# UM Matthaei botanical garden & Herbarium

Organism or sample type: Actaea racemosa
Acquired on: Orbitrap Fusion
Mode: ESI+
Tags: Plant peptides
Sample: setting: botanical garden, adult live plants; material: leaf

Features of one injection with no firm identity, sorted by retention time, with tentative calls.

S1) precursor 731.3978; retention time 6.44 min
69.034 = 0.06 (C4H5O+); 83.050 = 0.06 (C5H7O+); 85.029 = 0.17 (C4H5O2+); 87.008 = 0.14 (C3H3O3+); 95.086 = 0.15 (C7H11+); 97.029 = 0.39 (C5H5O2+); 105.018 = 0.12 (C3H5O4+); 107.086 = 0.09 (C8H11+); 109.065 = 0.06 (C7H9O+); 109.101 = 0.08 (C8H13+); 115.039 = 0.59 (C5H7O3+); 121.101 = 0.06; 145.101 = 0.06 (C11H13+); 149.096 = 0.34 (C10H13O+); 159.117 = 0.07 (C12H15+); 161.133 = 0.06 (C12H17+); 187.148 = 0.09 (C14H19+); 191.142 = 0.06 (C13H19O+); 201.039 = 1.00 (C8H9O6+); 201.163 = 0.07; 219.050 = 0.48 (C8H11O7+); 253.195 = 0.08 (C19H25+); 381.276 = 0.07; 417.314 = 0.14 (C30H41O+); 435.324 = 0.26 (C30H43O2+); 453.337 = 0.13 (C30H45O3+); 671.377 = 0.53 (C38H55O10+ (C2H4O2 lost)); 731.399 = 0.18 (C40H59O12+ precursor)
Result: Ion formula probably C40H59O12+. This scan alone may not settle the call.

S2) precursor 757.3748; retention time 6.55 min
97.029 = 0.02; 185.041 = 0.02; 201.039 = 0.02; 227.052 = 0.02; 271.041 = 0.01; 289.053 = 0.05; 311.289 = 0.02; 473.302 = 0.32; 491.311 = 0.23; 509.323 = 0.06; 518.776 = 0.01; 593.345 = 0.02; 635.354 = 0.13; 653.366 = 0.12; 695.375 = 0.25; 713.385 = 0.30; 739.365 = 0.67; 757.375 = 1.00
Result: Ranked ion formulas (unconfirmed): C36H57N2O15+, score 0.47. Mass differences fit H2O to 739.365, CO2 to 713.385.

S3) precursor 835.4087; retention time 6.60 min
69.034 = 0.06 (C4H5O+); 85.029 = 0.05 (C4H5O2+); 87.008 = 0.10 (C3H3O3+); 95.086 = 0.05 (C7H11+); 97.029 = 0.45 (C5H5O2+); 97.065 = 0.04; 107.086 = 0.04 (C8H11+); 109.101 = 0.04; 115.039 = 0.25 (C5H7O3+); 121.101 = 0.02; 123.080 = 0.03; 125.096 = 0.03; 149.096 = 0.05 (C10H13O+); 155.086 = 0.02; 177.127 = 0.03; 183.029 = 0.05 (C8H7O5+); 187.148 = 0.03; 191.143 = 0.04; 201.039 = 1.00 (C8H9O6+); 239.179 = 0.06 (C18H23+); 241.195 = 0.04 (C18H25+); 305.050 = 0.03; 363.267 = 0.06; 381.278 = 0.10; 399.290 = 0.03; 417.314 = 0.06; 435.325 = 0.12; 453.334 = 0.04 (C28H46NaO3+)
Result: Ion formula probably C41H64NaO16+. Another ion of the same compound would help confirm this.
